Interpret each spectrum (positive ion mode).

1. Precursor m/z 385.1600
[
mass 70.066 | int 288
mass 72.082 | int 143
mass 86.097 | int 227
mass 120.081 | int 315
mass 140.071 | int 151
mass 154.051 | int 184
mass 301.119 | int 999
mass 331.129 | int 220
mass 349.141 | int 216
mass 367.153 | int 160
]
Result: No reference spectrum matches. No formula scored well. Neutral losses: 2 H2O to 349.141, 3 H2O to 331.129. Small ions: 154.051 C7H8NO3+, 140.071 C7H10NO2+, 120.081 C8H10N+, 86.097 C5H12N+, 72.082 C4H10N+, 70.066 C4H8N+. Commonly read as 120.081 (phenylalanine immonium), 86.097 (leucine or isoleucine immonium), 70.066 (proline immonium), though other structures fit. Elutes at 6.1 min.

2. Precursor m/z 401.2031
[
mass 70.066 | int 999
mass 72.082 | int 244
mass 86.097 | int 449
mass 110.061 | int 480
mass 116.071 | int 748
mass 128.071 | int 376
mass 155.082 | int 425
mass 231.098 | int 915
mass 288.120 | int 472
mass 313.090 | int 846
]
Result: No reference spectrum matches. No formula scored well. Small ions: 155.082 C7H11N2O2+, 128.071 C6H10NO2+, 116.071 C5H10NO2+, 110.061 C6H8NO+, 86.097 C5H12N+, 72.082 C4H10N+, 70.066 C4H8N+. Commonly read as 86.097 (leucine or isoleucine immonium), 70.066 (proline immonium), though other structures fit. Elutes at 6.1 min.

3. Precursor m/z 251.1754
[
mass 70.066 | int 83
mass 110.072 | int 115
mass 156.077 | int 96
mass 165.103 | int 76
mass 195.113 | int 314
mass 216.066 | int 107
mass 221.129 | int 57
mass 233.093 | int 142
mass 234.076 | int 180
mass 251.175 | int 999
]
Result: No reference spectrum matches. No formula scored well. Neutral losses: C4H8 to 195.113. Small ions: 165.103 C9H13N2O+, 70.066 C4H8N+. Commonly read as 70.066 (proline immonium), though other structures fit. Elutes at 6.1 min.

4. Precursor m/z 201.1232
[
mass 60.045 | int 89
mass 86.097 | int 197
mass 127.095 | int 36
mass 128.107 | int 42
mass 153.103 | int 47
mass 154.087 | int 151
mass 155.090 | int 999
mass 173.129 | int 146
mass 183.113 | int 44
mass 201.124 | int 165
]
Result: Composition C9H17N2O3+; not identified further. Some main peaks are unassigned, so the spectrum may be mixed. Elutes at 6.1 min.

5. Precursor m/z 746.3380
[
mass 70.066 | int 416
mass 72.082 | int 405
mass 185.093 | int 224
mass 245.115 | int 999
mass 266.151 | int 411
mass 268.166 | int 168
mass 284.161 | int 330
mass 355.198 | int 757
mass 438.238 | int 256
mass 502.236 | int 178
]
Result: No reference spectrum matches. No formula scored well. Elutes at 6.1 min.

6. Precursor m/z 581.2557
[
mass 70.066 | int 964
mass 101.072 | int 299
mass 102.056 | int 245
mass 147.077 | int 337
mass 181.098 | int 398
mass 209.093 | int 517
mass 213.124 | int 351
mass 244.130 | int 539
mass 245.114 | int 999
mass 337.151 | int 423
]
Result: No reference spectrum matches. No formula scored well. Small ions: 147.077 C5H11N2O3+, 102.056 C4H8NO2+, 101.072 C4H9N2O+. Elutes at 6.1 min.

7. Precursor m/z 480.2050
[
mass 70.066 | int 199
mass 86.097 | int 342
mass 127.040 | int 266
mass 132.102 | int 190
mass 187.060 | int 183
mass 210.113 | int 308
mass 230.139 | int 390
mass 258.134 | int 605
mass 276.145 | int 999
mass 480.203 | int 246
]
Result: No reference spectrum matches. No formula scored well. Small ions: 132.102 C6H14NO2+, 127.040 C6H7O3+, 86.097 C5H12N+, 70.066 C4H8N+. Commonly read as 86.097 (leucine or isoleucine immonium), 70.066 (proline immonium), though other structures fit. Elutes at 6.1 min.

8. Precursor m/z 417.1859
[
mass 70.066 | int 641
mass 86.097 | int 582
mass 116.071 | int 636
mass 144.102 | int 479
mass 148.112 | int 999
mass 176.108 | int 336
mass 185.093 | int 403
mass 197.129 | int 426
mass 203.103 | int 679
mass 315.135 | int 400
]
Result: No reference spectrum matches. Candidate ion formulas, none certain: C18H29N2O9+ (score 0.51, explains 97%). Top candidate: [M+H]+ of C18H28N2O9. If C18H29N2O9+: assigned ions: 315.135 C17H19N2O4+, 203.103 C8H15N2O4+, 197.129 C10H17N2O2+, 185.093 C8H13N2O3+, 176.108 C11H14NO+, 148.112 C10H14N+, 144.102 C7H14NO2+, 116.071 C5H10NO2+, 86.097 C5H12N+, 70.066 C4H8N+. Elutes at 6.1 min.

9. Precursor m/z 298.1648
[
mass 70.066 | int 112 | id C4H8N+
mass 86.097 | int 128 | id C5H12N+
mass 116.071 | int 230 | id C5H10NO2+
mass 128.107 | int 38
mass 155.082 | int 47
mass 209.165 | int 69
mass 251.151 | int 40
mass 252.129 | int 35
mass 252.160 | int 999 | id C14H22NO3+ (loss of CH2O2)
mass 298.167 | int 188 | id C15H24NO5+ (precursor)
]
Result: C15H24NO5+; most likely C15H23NO5 as [M+H]+. No structure assigned. Confidence 0.86. Elutes at 6.1 min.

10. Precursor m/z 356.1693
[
mass 70.066 | int 138 | id C4H8N+
mass 84.045 | int 140 | id C4H6NO+
mass 116.071 | int 999 | id C5H10NO2+
mass 129.066 | int 26
mass 167.082 | int 44
mass 195.077 | int 117
mass 213.088 | int 89
mass 227.103 | int 36
mass 239.176 | int 50
mass 241.083 | int 49
]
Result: Tentative composition C17H26NO7+. This ion alone may not settle the call. Confidence 0.64. Elutes at 6.1 min.

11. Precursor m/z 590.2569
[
mass 70.066 | int 118 | id C4H8N+
mass 110.072 | int 276 | id C5H8N3+
mass 191.082 | int 275 | id C10H11N2O2+
mass 227.103 | int 95 | id C10H15N2O4+
mass 239.115 | int 110 | id C10H15N4O3+
mass 249.099 | int 143 | id C11H13N4O3+
mass 267.109 | int 318
mass 346.152 | int 999
mass 447.201 | int 385 | id C20H27N6O6+
mass 475.194 | int 411 | id C21H27N6O7+
]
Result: C26H36N7O9+; most likely C26H35N7O9 as [M+H]+. No structure assigned. Confidence 0.90. Elutes at 6.1 min.

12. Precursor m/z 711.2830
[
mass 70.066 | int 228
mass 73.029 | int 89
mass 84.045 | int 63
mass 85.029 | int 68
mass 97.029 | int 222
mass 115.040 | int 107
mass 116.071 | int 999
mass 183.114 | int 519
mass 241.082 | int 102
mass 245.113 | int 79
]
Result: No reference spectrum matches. No formula scored well. Small ions: 116.071 C5H10NO2+, 115.040 C5H7O3+, 97.029 C5H5O2+, 85.029 C4H5O2+, 84.045 C4H6NO+, 73.029 C3H5O2+, 70.066 C4H8N+. Commonly read as 70.066 (proline immonium), though other structures fit. Elutes at 6.1 min.

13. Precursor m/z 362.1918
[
mass 70.066 | int 145 | id C4H8N+
mass 72.082 | int 81 | id C4H10N+
mass 74.061 | int 68 | id C3H8NO+
mass 86.097 | int 154 | id C5H12N+
mass 144.102 | int 999 | id C7H14NO2+
mass 146.082 | int 72 | id C6H12NO3+
mass 191.103 | int 108 | id C7H15N2O4+
mass 200.128 | int 65 | id C10H18NO3+
mass 245.150 | int 94 | id C11H21N2O4+
mass 265.119 | int 130 | id C13H17N2O4+ (loss of C2H11NO3)
]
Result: C15H28N3O7+; most likely C15H27N3O7 as [M+H]+. No structure assigned. Confidence 0.85. Elutes at 6.1 min.

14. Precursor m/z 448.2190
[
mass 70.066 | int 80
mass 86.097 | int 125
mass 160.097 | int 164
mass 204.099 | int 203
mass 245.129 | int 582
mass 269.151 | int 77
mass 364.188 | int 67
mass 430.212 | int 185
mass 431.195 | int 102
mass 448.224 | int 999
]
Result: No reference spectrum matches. Candidate ion formulas, none certain: C24H31N3NaO4+ (score 0.08, explains 87%). Neutral losses: NH3 to 431.195. Small ions: 160.097 C7H14NO3+, 86.097 C5H12N+. Commonly read as 86.097 (leucine or isoleucine immonium), though other structures fit. Elutes at 6.1 min.

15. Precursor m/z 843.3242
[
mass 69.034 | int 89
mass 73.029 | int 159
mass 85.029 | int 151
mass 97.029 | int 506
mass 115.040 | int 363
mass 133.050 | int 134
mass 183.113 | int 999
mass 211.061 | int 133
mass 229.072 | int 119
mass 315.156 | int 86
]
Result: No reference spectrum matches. No formula scored well. Small ions: 133.050 C5H9O4+, 115.040 C5H7O3+, 97.029 C5H5O2+, 85.029 C4H5O2+, 73.029 C3H5O2+, 69.034 C4H5O+. Elutes at 6.1 min.

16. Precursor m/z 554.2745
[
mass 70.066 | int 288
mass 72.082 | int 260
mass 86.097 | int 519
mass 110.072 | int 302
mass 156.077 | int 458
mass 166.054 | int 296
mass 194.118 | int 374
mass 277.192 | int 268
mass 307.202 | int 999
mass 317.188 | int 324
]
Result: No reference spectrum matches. No formula scored well. Small ions: 156.077 C6H10N3O2+, 110.072 C5H8N3+, 86.097 C5H12N+, 72.082 C4H10N+, 70.066 C4H8N+. Commonly read as 110.072 (histidine immonium), 86.097 (leucine or isoleucine immonium), 70.066 (proline immonium), though other structures fit. Elutes at 6.1 min.

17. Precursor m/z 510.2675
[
mass 70.066 | int 150 | id C4H8N+
mass 72.082 | int 715 | id C4H10N+
mass 84.082 | int 47 | id C5H10N+
mass 86.097 | int 68 | id C5H12N+
mass 110.072 | int 319 | id C5H8N3+
mass 156.077 | int 999 | id C6H10N3O2+
mass 157.061 | int 84 | id C6H9N2O3+
mass 228.135 | int 199 | id C10H18N3O3+
mass 255.146 | int 157 | id C11H19N4O3+
mass 256.130 | int 535 | id C11H18N3O4+
]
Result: C22H36N7O7+; most likely C22H35N7O7 as [M+H]+. No structure assigned. Confidence 0.83. Elutes at 6.1 min.

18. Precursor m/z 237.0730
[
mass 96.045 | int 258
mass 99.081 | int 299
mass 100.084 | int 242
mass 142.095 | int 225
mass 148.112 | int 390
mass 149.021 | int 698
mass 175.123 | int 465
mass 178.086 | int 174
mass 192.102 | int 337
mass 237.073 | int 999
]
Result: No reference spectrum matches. No formula scored well. Small ions: 99.081 C6H11O+. Elutes at 6.1 min.

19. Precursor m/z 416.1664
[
mass 70.066 | int 588 | id C4H8N+
mass 72.082 | int 81 | id C4H10N+
mass 86.097 | int 73 | id C5H12N+
mass 112.076 | int 445 | id C6H10NO+
mass 128.071 | int 325 | id C6H10NO2+
mass 140.071 | int 528 | id C7H10NO2+
mass 144.102 | int 556 | id C7H14NO2+
mass 241.155 | int 78 | id C12H21N2O3+
mass 245.114 | int 999 | id C10H17N2O5+
mass 398.194 | int 67
]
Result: Tentative composition C17H26N3O9+. Confidence 0.56. Elutes at 6.1 min.

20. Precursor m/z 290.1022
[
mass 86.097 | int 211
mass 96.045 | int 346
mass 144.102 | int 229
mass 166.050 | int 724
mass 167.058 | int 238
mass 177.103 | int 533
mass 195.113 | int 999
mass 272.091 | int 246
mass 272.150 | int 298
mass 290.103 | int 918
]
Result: Tentative composition C15H16NO5+. Elutes at 6.1 min.

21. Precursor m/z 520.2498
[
mass 70.066 | int 268 | id C4H8N+
mass 86.097 | int 270 | id C5H12N+
mass 194.118 | int 199 | id C11H16NO2+
mass 230.139 | int 906 | id C11H20NO4+
mass 245.114 | int 496 | id C10H17N2O5+
mass 261.160 | int 301 | id C15H21N2O2+
mass 309.182 | int 215 | id C16H25N2O4+
mass 436.210 | int 999 | id C21H30N3O7+ (loss of CH8O4)
mass 466.221 | int 217 | id C22H32N3O8+ (loss of 3 H2O)
mass 484.232 | int 271 | id C22H34N3O9+ (loss of 2 H2O)
]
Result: C22H38N3O11+; most likely C22H37N3O11 as [M+H]+. No structure assigned. Confidence 0.83. Elutes at 6.1 min.

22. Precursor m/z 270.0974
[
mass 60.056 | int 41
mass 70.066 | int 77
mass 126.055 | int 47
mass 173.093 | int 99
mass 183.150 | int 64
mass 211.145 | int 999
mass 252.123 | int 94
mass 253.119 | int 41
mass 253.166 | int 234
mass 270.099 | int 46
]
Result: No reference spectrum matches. No formula scored well. Small ions: 70.066 C4H8N+. Elutes at 6.1 min.

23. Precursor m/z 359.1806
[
mass 70.066 | int 527 | id C4H8N+
mass 72.082 | int 945 | id C4H10N+
mass 86.097 | int 965 | id C5H12N+
mass 148.061 | int 295 | id C5H10NO4+
mass 171.114 | int 236 | id C8H15N2O2+
mass 185.165 | int 999 | id C10H21N2O+
mass 197.093 | int 791 | id C9H13N2O3+
mass 227.140 | int 601 | id C11H19N2O3+
mass 245.113 | int 281 | id C10H17N2O5+
mass 246.117 | int 472
]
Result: Tentative composition C16H27N2O7+. This ion alone may not settle the call. Confidence 0.68. Elutes at 6.1 min.

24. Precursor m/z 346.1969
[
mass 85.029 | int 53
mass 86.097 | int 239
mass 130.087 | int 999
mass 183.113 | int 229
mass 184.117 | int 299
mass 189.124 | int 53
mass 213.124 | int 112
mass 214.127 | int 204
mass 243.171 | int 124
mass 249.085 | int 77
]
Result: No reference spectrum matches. Candidate ion formulas, none certain: C15H28N3O6+ (score 0.17, explains 76%). Small ions: 130.087 C6H12NO2+, 86.097 C5H12N+, 85.029 C4H5O2+. Commonly read as 86.097 (leucine or isoleucine immonium), though other structures fit. Elutes at 6.1 min.

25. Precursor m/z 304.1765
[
mass 70.066 | int 63 | id C4H8N+
mass 72.082 | int 68 | id C4H10N+
mass 86.097 | int 124 | id C5H12N+
mass 217.085 | int 118 | id C11H11N3O2+•
mass 217.134 | int 70 | id C13H17N2O+ (loss of C2H5N3O)
mass 242.138 | int 207
mass 245.129 | int 999 | id C14H17N2O2+ (loss of CH5N3)
mass 258.077 | int 115
mass 287.151 | int 195 | id C15H19N4O2+ (loss of NH3)
mass 304.177 | int 911 | id C15H22N5O2+ (precursor)
]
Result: Tentative composition C15H22N5O2+. Confidence 0.52. Elutes at 6.1 min.

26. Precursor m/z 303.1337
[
mass 72.082 | int 264 | id C4H10N+
mass 73.085 | int 88
mass 86.097 | int 526 | id C5H12N+
mass 87.100 | int 230
mass 159.092 | int 375 | id C10H11N2+
mass 185.165 | int 230
mass 186.169 | int 471
mass 241.134 | int 924 | id C15H17N2O+ (loss of CH2O3)
mass 245.129 | int 120 | id C14H17N2O2+ (loss of C2H2O2)
mass 303.135 | int 999 | id C16H19N2O4+ (precursor)
]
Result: Tentative composition C16H19N2O4+. Confidence 0.72. Elutes at 6.1 min.

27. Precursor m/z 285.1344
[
mass 110.072 | int 282 | id C5H8N3+
mass 120.081 | int 64 | id C8H10N+
mass 138.066 | int 25 | id C6H8N3O+
mass 166.062 | int 162 | id C7H8N3O2+
mass 183.113 | int 31
mass 212.119 | int 172 | id C13H14N3+ (loss of C2H3NO2)
mass 257.140 | int 209 | id C14H17N4O+ (loss of CO)
mass 267.144 | int 85
mass 268.109 | int 89 | id C15H14N3O2+ (loss of NH3)
mass 285.136 | int 999 | id C15H17N4O2+ (precursor)
]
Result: Tentatively CYCLO(-HIS-PHE), O=C1NC(Cc2cnc[nH]2)C(=O)NC1Cc1ccccc1 or a related isomer (C15H16N4O2, [M+H]+). Confidence 0.63. Elutes at 6.1 min.
Structure candidates, most likely first: CYCLO(-HIS-PHE), O=C1NC(Cc2cnc[nH]2)C(=O)NC1Cc1ccccc1 as [M+H]+ 0.63 | Phe-his, NC(Cc1ccccc1)C(=O)NC(Cc1cnc[nH]1)C(=O)O as [M+H-H2O]+ 0.07 | something else 0.30

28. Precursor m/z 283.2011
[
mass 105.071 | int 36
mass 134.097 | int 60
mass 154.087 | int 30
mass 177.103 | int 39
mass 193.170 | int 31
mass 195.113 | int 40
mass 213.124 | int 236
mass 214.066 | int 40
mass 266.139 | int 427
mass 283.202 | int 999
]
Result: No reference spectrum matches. No formula scored well. Small ions: 154.087 C8H12NO2+, 134.097 C9H12N+, 105.071 C8H9+. Elutes at 6.1 min.

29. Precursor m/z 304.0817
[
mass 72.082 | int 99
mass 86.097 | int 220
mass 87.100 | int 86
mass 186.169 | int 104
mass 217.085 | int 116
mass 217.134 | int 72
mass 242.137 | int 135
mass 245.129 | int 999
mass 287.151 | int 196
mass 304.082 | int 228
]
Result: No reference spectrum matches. No formula scored well. Small ions: 86.097 C5H12N+, 72.082 C4H10N+. Commonly read as 86.097 (leucine or isoleucine immonium), though other structures fit. Elutes at 6.1 min.

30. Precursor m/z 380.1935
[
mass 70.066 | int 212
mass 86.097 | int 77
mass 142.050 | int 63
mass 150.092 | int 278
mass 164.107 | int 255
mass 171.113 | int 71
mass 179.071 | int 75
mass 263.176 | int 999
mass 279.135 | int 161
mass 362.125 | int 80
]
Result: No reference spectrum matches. No formula scored well. Small ions: 164.107 C10H14NO+, 150.092 C9H12NO+, 142.050 C6H8NO3+, 86.097 C5H12N+, 70.066 C4H8N+. Commonly read as 70.066 (proline immonium), though other structures fit. Elutes at 6.1 min.

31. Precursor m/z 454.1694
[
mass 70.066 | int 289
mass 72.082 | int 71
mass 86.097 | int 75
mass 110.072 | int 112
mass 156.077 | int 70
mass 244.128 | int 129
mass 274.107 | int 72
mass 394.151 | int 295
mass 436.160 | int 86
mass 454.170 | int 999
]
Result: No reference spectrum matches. Candidate ion formulas, none certain: C20H25N5NaO6+ (score 0.18, explains 100%). Neutral losses: H2O to 436.160, C2H4O2 to 394.151, C6H12O6 to 274.107. Small ions: 156.077 C6H10N3O2+, 110.072 C5H8N3+, 86.097 C5H12N+, 72.082 C4H10N+, 70.066 C4H8N+. Commonly read as 110.072 (histidine immonium), 86.097 (leucine or isoleucine immonium), 70.066 (proline immonium), though other structures fit. Elutes at 6.1 min.

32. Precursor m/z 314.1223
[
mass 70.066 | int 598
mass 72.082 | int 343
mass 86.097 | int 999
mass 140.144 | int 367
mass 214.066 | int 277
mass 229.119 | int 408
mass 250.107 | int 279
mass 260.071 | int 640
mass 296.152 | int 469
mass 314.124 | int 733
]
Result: Tentative composition C14H20NO7+. A better scan would help confirm this. Elutes at 6.1 min.

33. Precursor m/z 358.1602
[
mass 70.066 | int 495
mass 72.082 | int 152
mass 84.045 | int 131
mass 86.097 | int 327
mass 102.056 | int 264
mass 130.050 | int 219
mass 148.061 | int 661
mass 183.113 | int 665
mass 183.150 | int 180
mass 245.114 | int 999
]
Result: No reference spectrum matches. Candidate ion formulas, none certain: C15H24N3O7+ (score 0.47, explains 88%). Small ions: 130.050 C5H8NO3+, 102.056 C4H8NO2+, 86.097 C5H12N+, 84.045 C4H6NO+, 72.082 C4H10N+, 70.066 C4H8N+. Commonly read as 70.066 (proline immonium), though other structures fit. Elutes at 6.1 min.

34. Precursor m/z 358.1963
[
mass 70.066 | int 474 | id C4H8N+
mass 72.082 | int 153 | id C4H10N+
mass 84.045 | int 133 | id C4H6NO+
mass 86.097 | int 308 | id C5H12N+
mass 102.056 | int 262 | id C4H8NO2+
mass 130.050 | int 243 | id C5H8NO3+
mass 148.061 | int 666 | id C5H10NO4+
mass 183.113 | int 670 | id C9H15N2O2+
mass 183.150 | int 157 | id C10H19N2O+
mass 245.114 | int 999 | id C10H17N2O5+
]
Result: Tentatively Ile-Pro-Glu, CCC(C)C(N)C(=O)N1CCCC1C(=O)NC(CCC(=O)O)C(=O)O or a related isomer (C16H27N3O6, [M+H]+). Confidence 0.50. Elutes at 6.1 min.

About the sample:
Source given for the study: cereal vinegar sediment (food)
Acquired on: Q Exactive HF-X
Sample metadata: method: positive mode, HSS T3, Q Exactive HF-X; material: cereal vinegar sediment; extract: 80% methanol
Title: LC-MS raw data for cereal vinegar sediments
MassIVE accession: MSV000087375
